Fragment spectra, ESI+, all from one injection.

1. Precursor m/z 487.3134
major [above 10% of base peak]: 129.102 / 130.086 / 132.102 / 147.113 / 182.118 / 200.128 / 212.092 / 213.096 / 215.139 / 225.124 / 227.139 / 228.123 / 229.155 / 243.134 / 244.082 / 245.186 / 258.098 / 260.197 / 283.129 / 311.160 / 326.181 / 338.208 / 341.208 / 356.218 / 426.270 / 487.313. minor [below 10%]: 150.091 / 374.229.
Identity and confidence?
Assigned ions: 243.134 C11H19N2O4+, 228.123 C11H18NO4+, 212.092 C10H14NO4+, 129.102 C6H13N2O+. C23H43N4O7+; most likely C23H42N4O7 as [M+H]+. No structure assigned. Confidence 0.89. RT = 202 s

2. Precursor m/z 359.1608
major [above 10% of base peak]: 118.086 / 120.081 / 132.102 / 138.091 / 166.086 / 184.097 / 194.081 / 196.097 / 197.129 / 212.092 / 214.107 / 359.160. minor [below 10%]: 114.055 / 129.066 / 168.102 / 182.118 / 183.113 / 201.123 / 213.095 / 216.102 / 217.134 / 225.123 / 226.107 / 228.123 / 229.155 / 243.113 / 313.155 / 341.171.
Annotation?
Peaks explained: 138.091 C8H12NO+, 118.086 C5H12NO2+. Ion formula probably C19H23N2O5+. Confidence 0.67. RT = 204 s

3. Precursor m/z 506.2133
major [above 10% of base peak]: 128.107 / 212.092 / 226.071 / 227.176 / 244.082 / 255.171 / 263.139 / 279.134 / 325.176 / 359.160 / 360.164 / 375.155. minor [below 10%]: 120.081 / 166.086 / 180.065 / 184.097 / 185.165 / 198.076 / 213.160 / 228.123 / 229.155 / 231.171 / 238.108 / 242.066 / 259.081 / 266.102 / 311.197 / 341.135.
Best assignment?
Fragments: 359.160 C19H23N2O5+, 325.176 C16H25N2O5+, 227.176 C12H23N2O2+. Ion formula probably C24H32N3O9+. Confidence 0.75. RT = 204 s

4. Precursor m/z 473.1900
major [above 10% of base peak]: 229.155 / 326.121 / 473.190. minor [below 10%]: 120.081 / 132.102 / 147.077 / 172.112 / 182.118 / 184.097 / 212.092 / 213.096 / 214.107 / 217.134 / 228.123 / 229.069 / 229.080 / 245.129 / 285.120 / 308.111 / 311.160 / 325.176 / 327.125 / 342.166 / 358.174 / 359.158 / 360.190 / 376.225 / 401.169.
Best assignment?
C22H30N2NaO8+; most likely C22H30N2O8 as [M+Na]+. No structure assigned. Another ion of the same compound would help confirm this. Confidence 0.87. RT = 207 s

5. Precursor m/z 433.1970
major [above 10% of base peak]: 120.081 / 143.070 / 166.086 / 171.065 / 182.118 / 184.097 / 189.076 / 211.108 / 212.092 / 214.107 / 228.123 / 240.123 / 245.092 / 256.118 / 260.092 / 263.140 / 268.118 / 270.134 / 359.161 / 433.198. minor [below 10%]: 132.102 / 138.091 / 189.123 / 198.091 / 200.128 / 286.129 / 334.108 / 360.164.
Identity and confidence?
Assigned ions: 359.161 C19H23N2O5+, 268.118 C13H18NO5+, 256.118 C12H18NO5+, 240.123 C12H18NO4+, 171.065 C8H11O4+, 143.070 C7H11O3+. C22H29N2O7+; most likely C22H28N2O7 as [M+H]+. No structure assigned. Confidence 0.73. RT = 207 s

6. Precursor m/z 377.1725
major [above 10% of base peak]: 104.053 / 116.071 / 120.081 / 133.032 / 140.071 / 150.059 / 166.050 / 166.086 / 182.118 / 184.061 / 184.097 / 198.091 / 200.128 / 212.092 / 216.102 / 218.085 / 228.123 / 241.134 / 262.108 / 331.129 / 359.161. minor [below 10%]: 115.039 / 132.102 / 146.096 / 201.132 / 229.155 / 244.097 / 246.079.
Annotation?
Ion formula probably C19H25N2O6+. This scan alone may not settle the call. Confidence 0.51. RT = 210 s

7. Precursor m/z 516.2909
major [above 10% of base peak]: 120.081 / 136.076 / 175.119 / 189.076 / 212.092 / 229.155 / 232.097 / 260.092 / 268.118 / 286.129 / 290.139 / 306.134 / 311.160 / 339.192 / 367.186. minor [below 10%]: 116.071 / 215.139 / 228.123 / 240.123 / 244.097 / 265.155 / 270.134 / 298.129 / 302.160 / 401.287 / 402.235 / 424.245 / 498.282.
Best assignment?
Assigned ions: 367.186 C18H27N2O6+, 286.129 C13H20NO6+, 232.097 C13H14NO3+, 212.092 C10H14NO4+, 189.076 C8H13O5+, 136.076 C8H10NO+. C24H42N3O9+; most likely C24H41N3O9 as [M+H]+. No structure assigned. Confidence 0.88. RT = 211 s

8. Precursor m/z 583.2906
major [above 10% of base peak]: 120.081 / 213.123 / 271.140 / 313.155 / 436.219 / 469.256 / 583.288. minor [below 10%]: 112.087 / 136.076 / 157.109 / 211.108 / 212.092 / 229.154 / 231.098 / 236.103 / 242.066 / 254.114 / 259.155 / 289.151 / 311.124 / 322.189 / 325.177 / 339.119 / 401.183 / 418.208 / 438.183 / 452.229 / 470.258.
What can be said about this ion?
Fragments: 469.256 C24H33N6O4+, 436.219 C20H30N5O6+, 271.140 C11H19N4O4+. C29H39N6O7+; most likely C29H38N6O7 as [M+H]+. No structure assigned. Confidence 0.89. RT = 214 s

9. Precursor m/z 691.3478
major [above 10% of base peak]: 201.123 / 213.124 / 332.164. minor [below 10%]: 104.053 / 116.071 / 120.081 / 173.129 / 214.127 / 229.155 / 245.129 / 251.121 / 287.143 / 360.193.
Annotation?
Ion formula probably C33H51N6O8S+. Confidence 0.89. RT = 215 s

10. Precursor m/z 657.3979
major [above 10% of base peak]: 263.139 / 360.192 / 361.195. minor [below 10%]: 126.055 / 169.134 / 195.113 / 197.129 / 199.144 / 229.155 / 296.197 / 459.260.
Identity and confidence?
Peaks explained: 360.192 C19H26N3O4+, 263.139 C14H19N2O3+, 199.144 C10H19N2O2+. [M+H]+ of C34H52N6O7; probably CC(C)C(N)C(=O)NC(C(=O)NC(C(=O)N1CCCC1C(=O)N1CCCC1C(=O)NC(Cc1ccccc1)C(=O)O)C(C)C)C(C)C or a near isomer. Class: Polypeptides. Confidence 0.72. RT = 217 s.
Ranked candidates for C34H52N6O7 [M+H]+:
CC(C)C(N)C(=O)NC(C(=O)NC(C(=O)N1CCCC1C(=O)N1CCCC1C(=O)NC(Cc1ccccc1)C(=O)O)C(C)C)C(C)C (0.72)
not listed (0.28)

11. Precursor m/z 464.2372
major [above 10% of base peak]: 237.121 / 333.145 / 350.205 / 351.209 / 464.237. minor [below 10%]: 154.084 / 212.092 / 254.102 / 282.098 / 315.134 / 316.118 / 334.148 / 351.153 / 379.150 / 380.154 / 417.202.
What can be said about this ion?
C21H35N3NaO7+; most likely C21H35N3O7 as [M+Na]+. No structure assigned. This scan alone may not settle the call. Confidence 0.87. RT = 219 s

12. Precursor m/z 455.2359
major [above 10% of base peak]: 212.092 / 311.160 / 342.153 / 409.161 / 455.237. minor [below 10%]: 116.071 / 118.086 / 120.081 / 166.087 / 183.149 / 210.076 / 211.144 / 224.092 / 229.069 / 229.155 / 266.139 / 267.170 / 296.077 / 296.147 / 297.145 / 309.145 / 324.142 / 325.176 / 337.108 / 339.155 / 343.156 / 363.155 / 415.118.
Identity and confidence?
C20H36N2NaO8+; most likely C20H36N2O8 as [M+Na]+. No structure assigned. Another ion of the same compound would help confirm this. Confidence 0.86. RT = 222 s

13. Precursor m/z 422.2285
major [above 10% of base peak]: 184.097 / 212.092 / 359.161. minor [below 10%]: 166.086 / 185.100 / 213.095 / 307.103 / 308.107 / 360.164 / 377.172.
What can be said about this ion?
Ion formula probably C21H32N3O6+. This scan alone may not settle the call. Confidence 0.68. RT = 222 s

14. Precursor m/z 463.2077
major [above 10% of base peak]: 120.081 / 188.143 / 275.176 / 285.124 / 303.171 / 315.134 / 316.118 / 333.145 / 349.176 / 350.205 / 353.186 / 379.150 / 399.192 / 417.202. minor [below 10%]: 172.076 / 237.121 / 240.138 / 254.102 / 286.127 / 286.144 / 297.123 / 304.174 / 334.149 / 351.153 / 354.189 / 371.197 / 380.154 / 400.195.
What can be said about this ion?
Assigned ions: 399.192 C22H27N2O5+, 379.150 C18H23N2O7+, 353.186 C21H25N2O3+, 333.145 C17H21N2O5+, 303.171 C17H23N2O3+, 285.124 C16H17N2O3+. C23H31N2O8+; most likely C23H30N2O8 as [M+H]+. No structure assigned. Confidence 0.98. RT = 222 s

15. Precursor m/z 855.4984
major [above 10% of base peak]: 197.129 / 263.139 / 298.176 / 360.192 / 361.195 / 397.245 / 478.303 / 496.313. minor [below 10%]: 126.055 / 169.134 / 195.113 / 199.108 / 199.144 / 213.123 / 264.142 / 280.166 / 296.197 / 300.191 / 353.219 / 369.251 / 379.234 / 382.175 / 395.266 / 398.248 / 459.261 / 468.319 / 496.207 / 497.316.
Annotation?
Assigned ions: 298.176 C14H24N3O4+, 263.139 C14H19N2O3+, 197.129 C10H17N2O2+. [M+H]+ of C43H66N8O10; a weak lead is CC(C)C(NC(=O)C(NC(=O)C1CCCN1C(=O)C(N)C(C)O)C(C)C)C(=O)NC(C(=O)N1CCCC1C(=O)N1CCCC1C(=O)NC(Cc1ccccc1)C(=O)O)C(C)C or something close to it. Class: Polypeptides. Confidence 0.62. RT = 230 s.
Ranked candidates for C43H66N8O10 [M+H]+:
CC(C)C(NC(=O)C(NC(=O)C1CCCN1C(=O)C(N)C(C)O)C(C)C)C(=O)NC(C(=O)N1CCCC1C(=O)N1CCCC1C(=O)NC(Cc1ccccc1)C(=O)O)C(C)C (0.62)
not listed (0.38)

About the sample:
Organism or sample type: Methylibium sp. YR605
Acquired on: Q Exactive
Material: culture supernatant
Method: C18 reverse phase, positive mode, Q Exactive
Medium: R2A
Strain: Methylibium sp. YR605
Extract: methanol-water (1:1)
Title: Populus trees 153 microbial isolates
Tags: Populus tree, Plant-microbiome
Repository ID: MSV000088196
